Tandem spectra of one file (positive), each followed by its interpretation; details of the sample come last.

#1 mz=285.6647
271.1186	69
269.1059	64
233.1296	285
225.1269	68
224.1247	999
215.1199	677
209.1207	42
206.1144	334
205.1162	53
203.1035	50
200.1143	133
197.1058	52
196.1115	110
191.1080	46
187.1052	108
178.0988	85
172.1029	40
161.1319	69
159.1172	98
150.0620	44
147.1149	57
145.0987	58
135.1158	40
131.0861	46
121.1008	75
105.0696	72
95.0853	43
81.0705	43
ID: No annotation. tR 5.1 min.

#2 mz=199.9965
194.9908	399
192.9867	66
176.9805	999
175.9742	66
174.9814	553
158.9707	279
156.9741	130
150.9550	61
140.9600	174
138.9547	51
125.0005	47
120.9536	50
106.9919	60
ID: Reads as inorganic or metal-containing ion. tR 4.3 min.

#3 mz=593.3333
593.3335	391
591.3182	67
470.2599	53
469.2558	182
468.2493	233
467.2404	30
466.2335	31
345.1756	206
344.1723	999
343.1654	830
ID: C33H45N4O6+; most likely C33H44N4O6 as [M+H]+. No structure assigned. tR 4.4 min.
Candidates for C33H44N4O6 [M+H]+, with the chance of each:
- CCC1=C(C)C(=O)NC1CC1=NC(=Cc2[nH]c(CC3NC(=O)C(CC)C3C)c(C)c2CCC(=O)O)C(CCC(=O)O)=C1C (in silico): 0.12
- CCC=C(C)C(Cc1[nH]c(C=C2N=C(CC3NC(=O)C(C)=C3CC)C(C)=C2CCC(=O)O)c(CCC(=O)O)c1C)NC=O: 0.04
- none of these: 0.84
Fragment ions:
- 343.1654 = C19H23N2O4+
- 344.1723 = C19H24N2O4+•
- 468.2493 = C26H34N3O5+
- 469.2558 = C26H35N3O5+•
- 593.3335 = C33H45N4O6+ precursor

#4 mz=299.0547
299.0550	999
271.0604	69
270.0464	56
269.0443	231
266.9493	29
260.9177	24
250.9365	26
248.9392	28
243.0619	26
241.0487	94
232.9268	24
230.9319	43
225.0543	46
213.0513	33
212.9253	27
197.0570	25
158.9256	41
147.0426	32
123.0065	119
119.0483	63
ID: Ion formula C16H11O6+; adduct and structure open. This scan alone may not settle the call. tR 5.3 min.

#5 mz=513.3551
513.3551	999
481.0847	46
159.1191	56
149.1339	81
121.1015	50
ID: Best ion formula, uncertain: C30H50NaO5+. tR 5.6 min.

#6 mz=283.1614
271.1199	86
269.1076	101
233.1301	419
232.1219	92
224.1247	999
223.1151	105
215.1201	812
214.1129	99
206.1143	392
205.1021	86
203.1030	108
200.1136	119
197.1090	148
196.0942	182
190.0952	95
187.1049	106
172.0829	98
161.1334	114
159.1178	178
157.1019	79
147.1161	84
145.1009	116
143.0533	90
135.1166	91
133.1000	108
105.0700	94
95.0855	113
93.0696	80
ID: Fragments with one fitting formula: 95.0855 C7H11+. tR 5.2 min.

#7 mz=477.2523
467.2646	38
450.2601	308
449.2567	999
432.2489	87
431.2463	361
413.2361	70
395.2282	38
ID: Precursor loses CO to 449.2567, CH2O2 to 431.2463. tR 5.6 min.

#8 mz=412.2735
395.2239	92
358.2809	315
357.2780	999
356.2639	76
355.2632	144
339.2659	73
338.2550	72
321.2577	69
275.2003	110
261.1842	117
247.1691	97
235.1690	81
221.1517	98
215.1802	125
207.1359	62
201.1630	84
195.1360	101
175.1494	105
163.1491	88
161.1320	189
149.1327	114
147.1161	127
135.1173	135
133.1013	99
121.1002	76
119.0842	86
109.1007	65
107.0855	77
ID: Fragments with one fitting formula: 161.1320 C12H17+, 149.1327 C11H17+, 135.1173 C10H15+, 133.1013 C10H13+, 109.1007 C8H13+, 107.0855 C8H11+. tR 6.3 min.

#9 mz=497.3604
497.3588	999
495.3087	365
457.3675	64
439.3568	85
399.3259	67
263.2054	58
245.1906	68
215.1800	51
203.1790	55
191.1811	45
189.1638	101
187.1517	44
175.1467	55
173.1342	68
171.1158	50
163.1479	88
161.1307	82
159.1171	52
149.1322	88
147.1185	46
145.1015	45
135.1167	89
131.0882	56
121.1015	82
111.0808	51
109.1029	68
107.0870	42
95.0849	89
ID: Best ion formula, uncertain: C30H50NaO4+. tR 6.6 min.
Fragment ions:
- 95.0849 = C7H11+
- 111.0808 = C7H11O+
- 121.1015 = C9H13+
- 135.1167 = C10H15+
- 145.1015 = C11H13+
- 149.1322 = C11H17+
- 159.1171 = C12H15+
- 163.1479 = C12H19+
- 171.1158 = C13H15+
- 189.1638 = C14H21+
- 203.1790 = C15H23+
- 215.1800 = C16H23+
- 245.1906 = C17H25O+
- 399.3259 = C27H43O2+ loss of C3H7NaO2
- 439.3568 = C30H47O2+ loss of H3NaO2
- 457.3675 = C30H49O3+ loss of HNaO
- 497.3588 = C30H50NaO4+ precursor

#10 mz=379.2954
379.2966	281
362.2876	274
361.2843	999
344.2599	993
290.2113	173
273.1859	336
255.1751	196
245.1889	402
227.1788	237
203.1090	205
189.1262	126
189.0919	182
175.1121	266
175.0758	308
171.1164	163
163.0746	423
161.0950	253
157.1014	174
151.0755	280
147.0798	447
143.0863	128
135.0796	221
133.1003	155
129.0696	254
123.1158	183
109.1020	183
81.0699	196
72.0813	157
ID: C22H39N2O3+; most likely C22H38N2O3 as [M+H]+. No structure assigned. tR 5.1 min.
Fragment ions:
- 72.0813 = C4H10N+
- 81.0699 = C6H9+
- 109.1020 = C8H13+
- 123.1158 = C9H15+
- 129.0696 = C10H9+
- 133.1003 = C10H13+
- 135.0796 = C9H11O+
- 143.0863 = C11H11+
- 147.0798 = C10H11O+
- 151.0755 = C9H11O2+
- 157.1014 = C12H13+
- 163.0746 = C10H11O2+
- 171.1164 = C13H15+
- 175.0758 = C11H11O2+
- 175.1121 = C12H15O+
- 245.1889 = C17H25O+
- 290.2113 = C18H28NO2+ loss of C4H11NO
- 361.2843 = C22H37N2O2+ loss of H2O
- 379.2966 = C22H39N2O3+ precursor

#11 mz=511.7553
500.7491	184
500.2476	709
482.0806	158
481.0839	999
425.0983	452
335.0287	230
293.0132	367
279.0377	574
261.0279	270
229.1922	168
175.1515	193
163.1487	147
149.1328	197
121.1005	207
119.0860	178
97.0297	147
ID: Fragments with one fitting formula: 149.1328 C11H17+, 119.0860 C9H11+. tR 5.5 min.

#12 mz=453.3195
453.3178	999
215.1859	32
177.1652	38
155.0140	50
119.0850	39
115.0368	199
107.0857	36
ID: Ion formula C24H46NaO6+; adduct and structure open. This scan alone may not settle the call. tR 7.1 min.
Candidates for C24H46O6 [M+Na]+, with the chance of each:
- Sorbitan stearate, CCCCCCCCCCCCCCCCCC(=O)OCC(O)C1OCC(O)C1O: 0.26
- Diglyceryl monooleate, CCCCCCCCC=CCCCCCCCC(=O)OCC(O)COCC(O)CO: 0.03
- none of these: 0.71
Fragment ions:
- 107.0857 = C8H11+
- 115.0368 = C3H8NaO3+
- 119.0850 = C9H11+
- 453.3178 = C24H46NaO6+ precursor

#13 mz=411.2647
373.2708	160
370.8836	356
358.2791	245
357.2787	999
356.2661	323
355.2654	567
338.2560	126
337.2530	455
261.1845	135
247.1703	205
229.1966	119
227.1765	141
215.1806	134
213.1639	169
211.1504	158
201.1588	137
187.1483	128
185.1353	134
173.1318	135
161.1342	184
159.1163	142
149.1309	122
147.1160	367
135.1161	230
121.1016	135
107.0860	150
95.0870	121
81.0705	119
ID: Fragments with one fitting formula: 173.1318 C13H17+, 159.1163 C12H15+, 121.1016 C9H13+, 107.0860 C8H11+. tR 6.3 min.

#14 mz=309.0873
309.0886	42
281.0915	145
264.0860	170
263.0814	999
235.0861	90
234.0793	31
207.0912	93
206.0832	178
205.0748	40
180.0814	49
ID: Likely Flazin, O=C(O)c1cc2c([nH]c3ccccc32)c(-c2ccc(CO)o2)n1 (C17H12N2O4, [M+H]+). tR 4.4 min.
Candidates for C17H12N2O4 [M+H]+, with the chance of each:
- Flazin, O=C(O)c1cc2c([nH]c3ccccc32)c(-c2ccc(CO)o2)n1: 0.81
- none of these: 0.19
Fragment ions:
- 180.0814 = C13H10N+
- 206.0832 = C14H10N2+•
- 207.0912 = C14H11N2+
- 235.0861 = C15H11N2O+ loss of C2H2O3
- 263.0814 = C16H11N2O2+ loss of CH2O2
- 281.0915 = C16H13N2O3+ loss of CO
- 309.0886 = C17H13N2O4+ precursor

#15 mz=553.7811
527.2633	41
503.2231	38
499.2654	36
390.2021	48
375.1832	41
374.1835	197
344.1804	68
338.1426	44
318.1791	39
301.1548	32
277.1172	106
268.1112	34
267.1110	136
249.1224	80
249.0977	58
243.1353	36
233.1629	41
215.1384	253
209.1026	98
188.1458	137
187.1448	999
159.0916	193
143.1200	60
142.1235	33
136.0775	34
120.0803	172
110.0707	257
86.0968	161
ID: Fragments with one fitting formula: 159.0916 C10H11N2+, 120.0803 C8H10N+, 110.0707 C5H8N3+, 86.0968 C5H12N+. Commonly read as 159.0916 (tryptophan immonium), 120.0803 (phenylalanine immonium), 110.0707 (histidine immonium), though other structures fit. tR 4.3 min.

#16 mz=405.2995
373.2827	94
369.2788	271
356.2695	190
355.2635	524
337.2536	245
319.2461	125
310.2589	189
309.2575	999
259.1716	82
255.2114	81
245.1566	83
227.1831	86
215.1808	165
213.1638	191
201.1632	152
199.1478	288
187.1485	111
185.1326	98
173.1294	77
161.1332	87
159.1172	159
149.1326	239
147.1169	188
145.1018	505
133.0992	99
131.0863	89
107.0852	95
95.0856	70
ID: Tentatively methyl (3alpha)-3-hydroxy-12-oxocholan-24-oate, COC(=O)CCC(C)C1CCC2C3CCC4CC(O)CCC4(C)C3CC(=O)C12C (C25H40O4, [M+H]+). tR 6.9 min.
Candidates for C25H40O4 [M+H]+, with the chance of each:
- methyl (3alpha)-3-hydroxy-12-oxocholan-24-oate, COC(=O)CCC(C)C1CCC2C3CCC4CC(O)CCC4(C)C3CC(=O)C12C: 0.52
- COC1CCC2(C)C(CCC3C2CC(=O)C2(C)C(C(C)CCC(=O)O)CCC32)C1: 0.09
- COC(=O)CCC(C)C1CCC2C3CCC4CCCCC4(C)C3C(O)C(=O)C12C: 0.08
- COC(=O)CCC(C)C1CCC2C3C(=O)CC4CC(O)CCC4(C)C3CCC12C: 0.04
- none of these: 0.27
Fragment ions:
- 95.0856 = C7H11+
- 107.0852 = C8H11+
- 131.0863 = C10H11+
- 145.1018 = C11H13+
- 147.1169 = C11H15+
- 149.1326 = C11H17+
- 159.1172 = C12H15+
- 161.1332 = C12H17+
- 185.1326 = C14H17+
- 187.1485 = C14H19+
- 199.1478 = C15H19+
- 201.1632 = C15H21+
- 213.1638 = C16H21+
- 255.2114 = C19H27+
- 309.2575 = C23H33+ loss of C2H8O4
- 337.2536 = C24H33O+ loss of CH8O3
- 355.2635 = C24H35O2+ loss of CH6O2
- 369.2788 = C25H37O2+ loss of 2 H2O

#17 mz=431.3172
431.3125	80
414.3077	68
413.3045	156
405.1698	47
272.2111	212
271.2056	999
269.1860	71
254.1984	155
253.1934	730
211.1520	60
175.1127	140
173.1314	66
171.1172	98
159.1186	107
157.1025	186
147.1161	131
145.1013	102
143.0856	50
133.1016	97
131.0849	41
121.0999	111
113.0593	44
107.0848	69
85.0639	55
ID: Ion formula C27H43O4+; adduct and structure open. This scan alone may not settle the call. tR 6.9 min.

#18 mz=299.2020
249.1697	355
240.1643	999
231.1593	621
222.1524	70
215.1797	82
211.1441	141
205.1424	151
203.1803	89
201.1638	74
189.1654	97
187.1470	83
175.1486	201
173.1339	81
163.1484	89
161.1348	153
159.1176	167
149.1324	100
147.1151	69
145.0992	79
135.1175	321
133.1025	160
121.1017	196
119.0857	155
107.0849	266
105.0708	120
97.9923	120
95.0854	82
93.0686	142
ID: Fragments with one fitting formula: 163.1484 C12H19+, 149.1324 C11H17+, 121.1017 C9H13+, 119.0857 C9H11+, 107.0849 C8H11+, 95.0854 C7H11+. tR 7.5 min.

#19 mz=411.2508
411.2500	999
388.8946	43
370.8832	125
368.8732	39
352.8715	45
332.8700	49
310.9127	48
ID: Ion formula C24H36NaO4+; adduct and structure open. This scan alone may not settle the call. tR 6.0 min.

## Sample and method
Species: Mus musculus
Mass spectrometer: maXis
Study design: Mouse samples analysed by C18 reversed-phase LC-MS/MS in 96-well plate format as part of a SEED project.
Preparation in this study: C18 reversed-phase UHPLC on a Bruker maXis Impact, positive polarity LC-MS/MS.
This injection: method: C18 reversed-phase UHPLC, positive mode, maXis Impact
Study: SEED - select analysis files
Tags: SEED
Repository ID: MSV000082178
